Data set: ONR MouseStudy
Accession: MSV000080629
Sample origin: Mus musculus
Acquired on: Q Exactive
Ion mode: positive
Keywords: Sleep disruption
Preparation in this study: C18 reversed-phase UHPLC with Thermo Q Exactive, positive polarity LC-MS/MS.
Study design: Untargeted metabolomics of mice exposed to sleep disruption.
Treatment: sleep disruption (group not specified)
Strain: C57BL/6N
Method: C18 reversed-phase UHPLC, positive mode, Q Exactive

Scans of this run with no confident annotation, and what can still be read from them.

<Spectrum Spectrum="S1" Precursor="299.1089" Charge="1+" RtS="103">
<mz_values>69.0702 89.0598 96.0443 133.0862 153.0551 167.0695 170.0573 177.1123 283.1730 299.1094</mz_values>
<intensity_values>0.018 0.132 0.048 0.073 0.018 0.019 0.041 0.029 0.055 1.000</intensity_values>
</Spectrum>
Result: Small ions: 89.0598 C4H9O2+, 69.0702 C5H9+. Commonly read as 89.0598 (polyethylene glycol unit), though other structures fit.

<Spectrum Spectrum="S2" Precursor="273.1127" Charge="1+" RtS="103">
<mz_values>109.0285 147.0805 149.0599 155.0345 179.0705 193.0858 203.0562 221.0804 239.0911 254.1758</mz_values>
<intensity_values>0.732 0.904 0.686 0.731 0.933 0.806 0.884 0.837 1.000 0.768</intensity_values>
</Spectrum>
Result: Not annotated.

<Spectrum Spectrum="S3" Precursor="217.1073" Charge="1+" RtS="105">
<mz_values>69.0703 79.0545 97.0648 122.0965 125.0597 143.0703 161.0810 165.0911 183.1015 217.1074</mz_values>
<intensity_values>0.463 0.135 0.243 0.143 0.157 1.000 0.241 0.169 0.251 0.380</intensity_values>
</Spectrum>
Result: Likely formula C10H16O5 ([M+H]+, ion C10H17O5+).
Peaks:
  69.0703 = C5H9+ loss of C5H8O5
  79.0545 = C6H7+ loss of C4H10O5
  97.0648 = C6H9O+ loss of C4H8O4
  125.0597 = C7H9O2+ loss of C3H8O3
  143.0703 = C7H11O3+ loss of C3H6O2
  161.0810 = C7H13O4+ loss of C3H4O
  217.1074 = C10H17O5+ precursor

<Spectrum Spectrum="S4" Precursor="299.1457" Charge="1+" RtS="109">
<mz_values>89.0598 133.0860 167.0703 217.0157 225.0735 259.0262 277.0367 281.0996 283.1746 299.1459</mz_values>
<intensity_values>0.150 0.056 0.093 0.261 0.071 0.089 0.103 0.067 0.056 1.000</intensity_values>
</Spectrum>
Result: Ion formula probably C14H20N4NaO2+. Another ion of the same compound would help confirm this.

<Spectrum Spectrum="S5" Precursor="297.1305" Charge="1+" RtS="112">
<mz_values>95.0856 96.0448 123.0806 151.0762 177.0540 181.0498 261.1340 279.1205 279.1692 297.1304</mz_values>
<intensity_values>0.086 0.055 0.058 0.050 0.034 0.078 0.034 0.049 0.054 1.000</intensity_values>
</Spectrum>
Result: Neutral losses: H2O to 279.1205. Small ions: 95.0856 C7H11+. Tentative formulas, best first: C15H21O6+, score 0.48.

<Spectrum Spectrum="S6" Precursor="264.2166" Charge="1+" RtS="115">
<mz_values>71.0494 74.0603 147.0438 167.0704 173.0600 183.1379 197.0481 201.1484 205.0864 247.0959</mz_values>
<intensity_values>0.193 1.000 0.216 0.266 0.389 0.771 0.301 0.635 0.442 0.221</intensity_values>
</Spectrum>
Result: Ion formula probably C13H30NO4+.
Peaks:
  71.0494 = C4H7O+ loss of C9H23NO3
  74.0603 = C3H8NO+ loss of C10H22O3
  183.1379 = C11H19O2+ loss of C2H11NO2
  201.1484 = C11H21O3+ loss of C2H9NO

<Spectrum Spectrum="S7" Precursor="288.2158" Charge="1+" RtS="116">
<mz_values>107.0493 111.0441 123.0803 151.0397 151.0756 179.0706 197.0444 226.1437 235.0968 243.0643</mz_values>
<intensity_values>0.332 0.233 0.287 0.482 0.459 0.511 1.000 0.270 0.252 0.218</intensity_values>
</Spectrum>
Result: Ion formula probably C15H30NO4+. This scan alone may not settle the call.
Peaks:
  107.0493 = C7H7O+ loss of C8H23NO3
  111.0441 = C6H7O2+ loss of C9H23NO2
  123.0803 = C8H11O+ loss of C7H19NO3
  151.0756 = C9H11O2+ loss of C6H19NO2
  226.1437 = C12H20NO3+ loss of C3H10O

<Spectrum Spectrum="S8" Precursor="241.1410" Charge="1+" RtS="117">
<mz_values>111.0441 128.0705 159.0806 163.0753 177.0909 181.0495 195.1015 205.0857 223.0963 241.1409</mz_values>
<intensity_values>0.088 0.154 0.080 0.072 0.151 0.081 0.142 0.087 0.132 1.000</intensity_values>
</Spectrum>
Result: No annotation.

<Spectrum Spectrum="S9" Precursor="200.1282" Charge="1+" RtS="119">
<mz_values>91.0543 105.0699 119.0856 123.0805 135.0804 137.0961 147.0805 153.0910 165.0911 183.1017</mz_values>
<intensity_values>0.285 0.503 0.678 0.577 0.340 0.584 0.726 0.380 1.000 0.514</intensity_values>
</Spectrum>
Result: Likely formula C10H14O3 ([M+NH4]+, ion C10H18NO3+).
Peaks:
  91.0543 = C7H7+ loss of C3H11NO3
  105.0699 = C8H9+ loss of C2H9NO3
  119.0856 = C9H11+ loss of CH7NO3
  123.0805 = C8H11O+ loss of C2H7NO2
  135.0804 = C9H11O+ loss of CH7NO2
  137.0961 = C9H13O+ loss of CH5NO2
  147.0805 = C10H11O+ loss of 2 H2O + NH3
  153.0910 = C9H13O2+ loss of CH5NO
  165.0911 = C10H13O2+ loss of H2O + NH3
  183.1017 = C10H15O3+ loss of NH3

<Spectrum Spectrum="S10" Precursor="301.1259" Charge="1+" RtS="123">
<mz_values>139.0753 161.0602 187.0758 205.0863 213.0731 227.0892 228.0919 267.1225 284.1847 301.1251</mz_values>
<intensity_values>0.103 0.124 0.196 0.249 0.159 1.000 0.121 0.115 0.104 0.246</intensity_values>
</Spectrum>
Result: Neutral losses: C6H10O5 to 139.0753.

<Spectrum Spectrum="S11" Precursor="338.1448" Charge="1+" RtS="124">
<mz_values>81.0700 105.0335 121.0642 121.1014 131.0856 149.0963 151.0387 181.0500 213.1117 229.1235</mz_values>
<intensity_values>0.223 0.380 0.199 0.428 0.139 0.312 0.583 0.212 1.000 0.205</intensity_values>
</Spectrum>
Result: Small ions: 131.0856 C10H11+, 81.0700 C6H9+.

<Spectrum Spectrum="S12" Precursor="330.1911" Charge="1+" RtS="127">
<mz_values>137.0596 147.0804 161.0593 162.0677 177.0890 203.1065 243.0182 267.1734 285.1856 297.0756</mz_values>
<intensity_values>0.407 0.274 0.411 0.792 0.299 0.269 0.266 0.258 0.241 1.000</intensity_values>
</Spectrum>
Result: Not annotated.

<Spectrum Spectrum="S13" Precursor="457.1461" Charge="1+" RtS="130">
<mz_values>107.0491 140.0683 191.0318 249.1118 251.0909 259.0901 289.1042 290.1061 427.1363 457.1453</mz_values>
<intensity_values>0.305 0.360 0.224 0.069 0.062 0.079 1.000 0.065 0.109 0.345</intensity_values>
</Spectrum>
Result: Ion formula probably C22H26NaO9+.
Peaks:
  107.0491 = C7H7O+
  191.0318 = C8H8NaO4+
  289.1042 = C14H18NaO5+ loss of C8H8O4
  427.1363 = C21H24NaO8+ loss of CH2O
  457.1453 = C22H26NaO9+ precursor

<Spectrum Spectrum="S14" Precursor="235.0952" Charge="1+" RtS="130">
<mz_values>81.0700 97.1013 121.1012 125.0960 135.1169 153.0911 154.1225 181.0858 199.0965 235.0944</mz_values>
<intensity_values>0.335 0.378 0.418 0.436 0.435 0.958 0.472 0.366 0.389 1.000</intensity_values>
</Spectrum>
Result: Ion formula probably C13H15O4+.
Peaks:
  81.0700 = C6H9+ loss of C7H6O4
  135.1169 = C10H15+ loss of C3O4
  153.0911 = C9H13O2+ loss of C4H2O2
  181.0858 = C10H13O3+ loss of C3H2O
  235.0944 = C13H15O4+ precursor

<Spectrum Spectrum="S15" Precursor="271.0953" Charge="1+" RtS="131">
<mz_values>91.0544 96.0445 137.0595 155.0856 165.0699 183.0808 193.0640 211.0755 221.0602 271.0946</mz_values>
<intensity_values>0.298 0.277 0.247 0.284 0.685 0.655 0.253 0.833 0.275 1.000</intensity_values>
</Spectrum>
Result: Likely formula C16H14O4 ([M+H]+, ion C16H15O4+).
Structure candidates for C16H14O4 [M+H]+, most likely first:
  12% COc1cc(C=Cc2ccc(O)c(C=O)c2)ccc1O
  5% COc1cc(C=Cc2ccc(O)cc2)cc(C=O)c1O (in silico)
  83% not listed
Peaks:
  91.0544 = C7H7+ loss of C9H8O4
  137.0595 = C8H9O2+ loss of C8H6O2
  155.0856 = C12H11+ loss of C4H4O4
  165.0699 = C13H9+ loss of C3H6O4
  183.0808 = C13H11O+ loss of C3H4O3
  193.0640 = C14H9O+ loss of C2H6O3
  211.0755 = C14H11O2+ loss of C2H4O2
  221.0602 = C15H9O2+ loss of CH6O2
  271.0946 = C16H15O4+ precursor

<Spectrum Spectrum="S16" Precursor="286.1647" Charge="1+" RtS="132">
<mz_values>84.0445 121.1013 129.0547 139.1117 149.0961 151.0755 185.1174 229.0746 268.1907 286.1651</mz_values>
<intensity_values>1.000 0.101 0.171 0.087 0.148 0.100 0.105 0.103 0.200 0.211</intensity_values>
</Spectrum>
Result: Ion formula probably C14H24NO5+.
Peaks:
  84.0445 = C4H6NO+
  129.0547 = C6H9O3+ loss of C8H15NO2
  139.1117 = C9H15O+ loss of C5H9NO4
  149.0961 = C10H13O+ loss of C4H11NO4
  151.0755 = C9H11O2+ loss of C5H13NO3
  185.1174 = C10H17O3+ loss of C4H7NO2
  286.1651 = C14H24NO5+ precursor

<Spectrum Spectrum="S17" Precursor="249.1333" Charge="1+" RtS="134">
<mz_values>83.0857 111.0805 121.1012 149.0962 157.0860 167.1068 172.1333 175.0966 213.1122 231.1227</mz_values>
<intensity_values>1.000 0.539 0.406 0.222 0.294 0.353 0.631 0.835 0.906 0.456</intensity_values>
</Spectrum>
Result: Tentatively the lipid MG 8:1;O2 (C11H20O6, [M+H]+).
Peaks:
  83.0857 = C6H11+ loss of C5H10O6
  111.0805 = C7H11O+ loss of C4H10O5
  149.0962 = C10H13O+ loss of CH8O5
  157.0860 = C8H13O3+ loss of C3H8O3
  167.1068 = C10H15O2+ loss of CH6O4
  175.0966 = C8H15O4+ loss of C3H6O2
  213.1122 = C11H17O4+ loss of 2 H2O
  231.1227 = C11H19O5+ loss of H2O

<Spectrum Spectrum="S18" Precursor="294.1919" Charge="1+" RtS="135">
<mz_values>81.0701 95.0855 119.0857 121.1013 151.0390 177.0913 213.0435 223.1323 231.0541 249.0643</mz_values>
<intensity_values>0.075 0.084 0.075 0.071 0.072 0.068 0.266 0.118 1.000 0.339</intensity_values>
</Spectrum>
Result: Small ions: 119.0857 C9H11+, 95.0855 C7H11+, 81.0701 C6H9+.

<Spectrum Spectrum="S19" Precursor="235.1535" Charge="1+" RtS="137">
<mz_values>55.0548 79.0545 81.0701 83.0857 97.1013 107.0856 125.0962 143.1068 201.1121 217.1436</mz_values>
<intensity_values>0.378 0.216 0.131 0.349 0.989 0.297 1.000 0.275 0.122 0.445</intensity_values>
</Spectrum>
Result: Tentatively the lipid MG 8:0;O (C11H22O5, [M+H]+).
Peaks:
  55.0548 = C4H7+ loss of C7H16O5
  79.0545 = C6H7+ loss of C5H16O5
  81.0701 = C6H9+ loss of C5H14O5
  83.0857 = C6H11+ loss of C5H12O5
  97.1013 = C7H13+ loss of C4H10O5
  107.0856 = C8H11+ loss of C3H12O5
  125.0962 = C8H13O+ loss of C3H10O4
  143.1068 = C8H15O2+ loss of C3H8O3
  201.1121 = C10H17O4+ loss of CH6O
  217.1436 = C11H21O4+ loss of H2O

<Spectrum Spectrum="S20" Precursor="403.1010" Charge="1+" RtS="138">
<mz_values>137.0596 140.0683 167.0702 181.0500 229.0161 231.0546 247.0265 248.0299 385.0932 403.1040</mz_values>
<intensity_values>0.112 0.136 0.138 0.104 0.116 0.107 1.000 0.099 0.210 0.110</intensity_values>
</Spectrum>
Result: Neutral losses: H2O to 385.0932. Tentative formulas, best first: C14H20N4O8P+, score 0.09.

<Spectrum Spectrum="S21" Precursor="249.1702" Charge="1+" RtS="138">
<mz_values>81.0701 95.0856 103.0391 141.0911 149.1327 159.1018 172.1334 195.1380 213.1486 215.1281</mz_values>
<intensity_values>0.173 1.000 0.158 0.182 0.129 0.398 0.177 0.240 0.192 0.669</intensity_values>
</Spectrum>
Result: Ion formula probably C12H25O5+. Another ion of the same compound would help confirm this.
Peaks:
  81.0701 = C6H9+ loss of C6H16O5
  95.0856 = C7H11+ loss of C5H14O5
  103.0391 = C4H7O3+ loss of C8H18O2
  149.1327 = C11H17+ loss of CH8O5
  159.1018 = C8H15O3+ loss of C4H10O2
  195.1380 = C12H19O2+ loss of 3 H2O
  213.1486 = C12H21O3+ loss of 2 H2O
  215.1281 = C11H19O4+ loss of CH6O

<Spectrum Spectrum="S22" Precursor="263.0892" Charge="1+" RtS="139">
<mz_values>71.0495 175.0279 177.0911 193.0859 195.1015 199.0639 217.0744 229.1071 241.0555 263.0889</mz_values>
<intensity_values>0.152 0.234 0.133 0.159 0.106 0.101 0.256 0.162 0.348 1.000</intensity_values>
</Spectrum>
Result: Not annotated.

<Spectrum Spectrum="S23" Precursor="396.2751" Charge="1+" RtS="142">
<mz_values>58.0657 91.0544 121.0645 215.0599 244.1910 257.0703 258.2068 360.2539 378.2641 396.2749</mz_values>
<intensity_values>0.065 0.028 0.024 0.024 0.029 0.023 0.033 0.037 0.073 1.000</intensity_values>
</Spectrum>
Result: Ion formula probably C22H38NO5+.
Structure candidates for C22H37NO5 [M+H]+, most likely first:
  14% Prostaglandin H2-ethanolamine, CCCCCC(O)C=CC1C2CC(OO2)C1CC=CCCCC(=O)NCCO
  4% Prostaglandin D2 ethanolamide, CCCCCC(O)C=CC1C(=O)CC(O)C1CC=CCCCC(=O)NCCO
  82% not listed
Peaks:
  58.0657 = C3H8N+
  91.0544 = C7H7+
  121.0645 = C8H9O+
  244.1910 = C13H26NO3+ loss of C9H12O2
  258.2068 = C14H28NO3+ loss of C8H10O2
  360.2539 = C22H34NO3+ loss of 2 H2O
  378.2641 = C22H36NO4+ loss of H2O
  396.2749 = C22H38NO5+ precursor

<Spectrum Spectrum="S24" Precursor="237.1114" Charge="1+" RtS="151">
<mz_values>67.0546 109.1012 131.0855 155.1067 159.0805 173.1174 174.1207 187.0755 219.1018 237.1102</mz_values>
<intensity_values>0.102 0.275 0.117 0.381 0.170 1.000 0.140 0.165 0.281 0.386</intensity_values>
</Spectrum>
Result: The ion is C13H17O4+.
Peaks:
  67.0546 = C5H7+ loss of C8H10O4
  109.1012 = C8H13+ loss of C5H4O4
  131.0855 = C10H11+ loss of C3H6O4
  155.1067 = C9H15O2+ loss of C4H2O2
  159.0805 = C11H11O+ loss of C2H6O3
  187.0755 = C12H11O2+ loss of CH6O2
  219.1018 = C13H15O3+ loss of H2O
  237.1102 = C13H17O4+ precursor

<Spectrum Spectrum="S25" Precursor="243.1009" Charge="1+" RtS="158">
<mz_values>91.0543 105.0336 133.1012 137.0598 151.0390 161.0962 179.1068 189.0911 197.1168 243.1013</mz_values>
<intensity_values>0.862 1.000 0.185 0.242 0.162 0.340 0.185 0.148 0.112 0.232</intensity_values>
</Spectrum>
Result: Ion formula probably C15H15O3+. Another ion of the same compound would help confirm this.
Peaks:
  91.0543 = C7H7+ loss of C8H8O3
  105.0336 = C7H5O+ loss of C8H10O2
  137.0598 = C8H9O2+ loss of C7H6O
  151.0390 = C8H7O3+ loss of C7H8
  161.0962 = C11H13O+ loss of C4H2O2
  189.0911 = C12H13O2+ loss of C3H2O
  243.1013 = C15H15O3+ precursor

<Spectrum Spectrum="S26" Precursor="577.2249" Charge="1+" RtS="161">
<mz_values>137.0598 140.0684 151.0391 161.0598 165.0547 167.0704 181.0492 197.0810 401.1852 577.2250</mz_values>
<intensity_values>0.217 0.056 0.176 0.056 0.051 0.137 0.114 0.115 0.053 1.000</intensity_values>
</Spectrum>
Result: Ion formula probably C27H38NaO12+. This scan alone may not settle the call.
Peaks:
  137.0598 = C8H9O2+
  151.0391 = C8H7O3+
  161.0598 = C10H9O2+
  165.0547 = C9H9O3+
  167.0704 = C9H11O3+
  181.0492 = C9H9O4+
  197.0810 = C10H13O4+
  577.2250 = C27H38NaO12+ precursor

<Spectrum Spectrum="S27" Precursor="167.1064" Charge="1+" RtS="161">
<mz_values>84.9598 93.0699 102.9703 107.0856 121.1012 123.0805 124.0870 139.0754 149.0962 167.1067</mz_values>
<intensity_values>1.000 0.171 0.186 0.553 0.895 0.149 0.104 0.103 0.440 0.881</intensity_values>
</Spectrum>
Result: The ion is C10H15O2+.
Peaks:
  93.0699 = C7H9+ loss of C3H6O2
  107.0856 = C8H11+ loss of C2H4O2
  123.0805 = C8H11O+ loss of C2H4O
  139.0754 = C8H11O2+ loss of C2H4
  149.0962 = C10H13O+ loss of H2O
  167.1067 = C10H15O2+ precursor

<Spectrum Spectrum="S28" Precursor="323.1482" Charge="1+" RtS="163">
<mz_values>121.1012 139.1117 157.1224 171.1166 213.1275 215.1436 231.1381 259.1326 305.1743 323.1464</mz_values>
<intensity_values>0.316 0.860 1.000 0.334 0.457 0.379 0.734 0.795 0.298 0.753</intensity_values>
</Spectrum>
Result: Ion formula probably C15H24NaO6+. Another ion of the same compound would help confirm this.
Peaks:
  139.1117 = C9H15O+ loss of C6H9NaO5
  157.1224 = C9H17O2+ loss of C6H7NaO4
  171.1166 = C13H15+ loss of C2H9NaO6
  231.1381 = C15H19O2+ loss of H5NaO4
  323.1464 = C15H24NaO6+ precursor

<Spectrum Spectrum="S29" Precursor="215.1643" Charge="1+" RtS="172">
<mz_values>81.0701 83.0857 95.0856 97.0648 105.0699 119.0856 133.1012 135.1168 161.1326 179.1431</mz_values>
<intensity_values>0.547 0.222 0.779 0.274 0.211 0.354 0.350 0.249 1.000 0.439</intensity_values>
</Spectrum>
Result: Likely formula C12H22O3 ([M+H]+, ion C12H23O3+).
Peaks:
  81.0701 = C6H9+ loss of C6H14O3
  83.0857 = C6H11+ loss of C6H12O3
  95.0856 = C7H11+ loss of C5H12O3
  97.0648 = C6H9O+ loss of C6H14O2
  105.0699 = C8H9+ loss of C4H14O3
  119.0856 = C9H11+ loss of C3H12O3
  135.1168 = C10H15+ loss of C2H8O3
  161.1326 = C12H17+ loss of 3 H2O
  179.1431 = C12H19O+ loss of 2 H2O

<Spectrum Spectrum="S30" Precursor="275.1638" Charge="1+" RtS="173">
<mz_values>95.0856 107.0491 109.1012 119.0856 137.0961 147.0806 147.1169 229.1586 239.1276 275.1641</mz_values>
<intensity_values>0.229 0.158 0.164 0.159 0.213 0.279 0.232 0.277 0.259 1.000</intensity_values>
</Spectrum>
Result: Tentatively Podocarpic acid, CC1(C(=O)O)CCCC2(C)c3cc(O)ccc3CCC12 (C17H22O3, [M+H]+).
Structure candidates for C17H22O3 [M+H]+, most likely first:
  50% Podocarpic acid, CC1(C(=O)O)CCCC2(C)c3cc(O)ccc3CCC12
  12% 13-Hydroxy-8,11,13-podocarpatrien-18-oic acid, CC1(C(=O)O)CCCC2(C)c3ccc(O)cc3CCC12
  6% CC12CCC(=O)C=C1CCC1C2=CCCC1(C)C(=O)O
  5% COc1ccc2c(c1)C1(C)CCCC(C)(C(=O)O)C1C2
  27% not listed
Peaks:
  95.0856 = C7H11+ loss of C10H12O3
  107.0491 = C7H7O+ loss of C10H16O2
  109.1012 = C8H13+ loss of C9H10O3
  119.0856 = C9H11+ loss of C8H12O3
  137.0961 = C9H13O+ loss of C8H10O2
  147.0806 = C10H11O+ loss of C7H12O2
  147.1169 = C11H15+ loss of C6H8O3
  229.1586 = C16H21O+ loss of CH2O2
  275.1641 = C17H23O3+ precursor

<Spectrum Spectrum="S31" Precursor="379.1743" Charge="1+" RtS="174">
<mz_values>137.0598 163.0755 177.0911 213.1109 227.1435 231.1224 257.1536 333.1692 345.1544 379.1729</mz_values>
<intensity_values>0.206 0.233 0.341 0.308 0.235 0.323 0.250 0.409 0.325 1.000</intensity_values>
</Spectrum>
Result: Likely formula C20H26O7 ([M+H]+, ion C20H27O7+).
Peaks:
  137.0598 = C8H9O2+
  163.0755 = C10H11O2+
  177.0911 = C11H13O2+
  213.1109 = C11H17O4+ loss of C9H10O3
  227.1435 = C16H19O+ loss of C4H8O6
  231.1224 = C11H19O5+ loss of C9H8O2
  257.1536 = C17H21O2+ loss of C3H6O5
  333.1692 = C19H25O5+ loss of CH2O2
  379.1729 = C20H27O7+ precursor

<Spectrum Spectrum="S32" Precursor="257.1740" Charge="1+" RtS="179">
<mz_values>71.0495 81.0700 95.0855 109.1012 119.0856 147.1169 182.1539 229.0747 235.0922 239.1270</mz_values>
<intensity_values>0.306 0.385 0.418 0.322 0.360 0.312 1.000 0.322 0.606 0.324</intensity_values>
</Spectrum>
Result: The ion is C14H25O4+. Another ion of the same compound would help confirm this.
Peaks:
  71.0495 = C4H7O+ loss of C10H18O3
  81.0700 = C6H9+ loss of C8H16O4
  95.0855 = C7H11+ loss of C7H14O4
  109.1012 = C8H13+ loss of C6H12O4
  119.0856 = C9H11+ loss of C5H14O4
  147.1169 = C11H15+ loss of C3H10O4

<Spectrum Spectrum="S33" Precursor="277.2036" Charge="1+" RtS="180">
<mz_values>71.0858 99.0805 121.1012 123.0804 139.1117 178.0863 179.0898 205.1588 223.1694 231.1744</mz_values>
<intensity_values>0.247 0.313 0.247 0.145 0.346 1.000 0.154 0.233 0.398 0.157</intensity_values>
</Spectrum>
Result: Small ions: 71.0858 C5H11+.

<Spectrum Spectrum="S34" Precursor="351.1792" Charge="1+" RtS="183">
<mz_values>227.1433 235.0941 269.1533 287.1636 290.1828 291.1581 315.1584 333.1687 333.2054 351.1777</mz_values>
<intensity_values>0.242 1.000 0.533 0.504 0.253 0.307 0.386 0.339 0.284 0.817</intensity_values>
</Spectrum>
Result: Likely formula C19H26O6 ([M+H]+, ion C19H27O6+).
Peaks:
  227.1433 = C16H19O+ loss of C3H8O5
  269.1533 = C18H21O2+ loss of CH6O4
  287.1636 = C18H23O3+ loss of CH2O2 + H2O
  291.1581 = C17H23O4+ loss of C2H4O2
  315.1584 = C19H23O4+ loss of 2 H2O
  333.1687 = C19H25O5+ loss of H2O
  351.1777 = C19H27O6+ precursor
